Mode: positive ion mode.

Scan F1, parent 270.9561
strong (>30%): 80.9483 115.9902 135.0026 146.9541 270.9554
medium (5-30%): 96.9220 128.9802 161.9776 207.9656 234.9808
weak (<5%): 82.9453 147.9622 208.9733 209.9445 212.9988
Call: Reads as inorganic or metal-containing ion. Retention time: 0.6 min.

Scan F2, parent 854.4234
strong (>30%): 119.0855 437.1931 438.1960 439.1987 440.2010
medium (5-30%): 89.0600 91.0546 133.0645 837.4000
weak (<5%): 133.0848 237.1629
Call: Mass differences fit NH3 to 837.4000. Low-mass fragments fit 119.0855 C9H11+, 91.0546 C7H7+, 89.0600 C4H9O2+. Formula: undetermined. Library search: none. Retention time: 0.8 min.

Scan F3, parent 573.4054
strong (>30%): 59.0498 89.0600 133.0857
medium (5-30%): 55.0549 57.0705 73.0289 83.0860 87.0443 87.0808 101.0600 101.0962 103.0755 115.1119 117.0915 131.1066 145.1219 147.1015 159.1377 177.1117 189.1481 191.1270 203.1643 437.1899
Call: Low-mass fragments fit 103.0755 C5H11O2+, 89.0600 C4H9O2+, 59.0498 C3H7O+. Formula: undetermined. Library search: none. Retention time: 0.8 min.

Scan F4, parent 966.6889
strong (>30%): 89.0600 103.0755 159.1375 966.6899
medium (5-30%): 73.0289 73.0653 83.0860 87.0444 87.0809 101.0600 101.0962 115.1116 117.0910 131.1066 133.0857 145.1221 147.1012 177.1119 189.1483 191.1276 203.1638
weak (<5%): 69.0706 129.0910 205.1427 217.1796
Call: Low-mass fragments fit 103.0755 C5H11O2+, 101.0962 C6H13O+, 89.0600 C4H9O2+. Formula: undetermined. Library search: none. Retention time: 0.8 min.

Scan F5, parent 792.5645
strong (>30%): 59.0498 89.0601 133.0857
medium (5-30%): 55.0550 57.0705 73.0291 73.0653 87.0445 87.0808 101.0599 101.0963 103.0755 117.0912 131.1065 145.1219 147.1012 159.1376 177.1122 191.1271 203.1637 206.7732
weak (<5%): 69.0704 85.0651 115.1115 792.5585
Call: Fragments: 133.0857 C6H13O3+, 89.0601 C4H9O2+, 59.0498 C3H7O+. Best ion formula, uncertain: C38H82NO15+. Retention time: 0.8 min.

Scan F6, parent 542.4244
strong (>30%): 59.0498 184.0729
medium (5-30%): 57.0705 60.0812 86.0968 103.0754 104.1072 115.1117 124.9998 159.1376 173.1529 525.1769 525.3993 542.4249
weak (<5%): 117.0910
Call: Low-mass fragments fit 104.1072 C5H14NO+, 86.0968 C5H12N+, 59.0498 C3H7O+. Formula: undetermined. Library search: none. Retention time: 1.0 min.

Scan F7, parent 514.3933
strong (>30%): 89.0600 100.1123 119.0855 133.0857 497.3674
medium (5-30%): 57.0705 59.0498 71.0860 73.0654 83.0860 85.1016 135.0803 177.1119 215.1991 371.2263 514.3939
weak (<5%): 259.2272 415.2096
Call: Mass differences fit NH3 to 497.3674. Peaks explained: 497.3674 C25H53O9+, 133.0857 C6H13O3+, 89.0600 C4H9O2+. Best ion formula, uncertain: C25H56NO9+. Retention time: 1.0 min.

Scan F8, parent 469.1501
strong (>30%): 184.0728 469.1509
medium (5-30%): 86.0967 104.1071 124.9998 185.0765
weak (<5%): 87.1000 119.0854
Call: Low-mass fragments fit 104.1071 C5H14NO+, 86.0967 C5H12N+. Formula: undetermined. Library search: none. Retention time: 1.1 min.

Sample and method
Organism: Homo sapiens
Mass spectrometer: Q-Exactive HF
Study: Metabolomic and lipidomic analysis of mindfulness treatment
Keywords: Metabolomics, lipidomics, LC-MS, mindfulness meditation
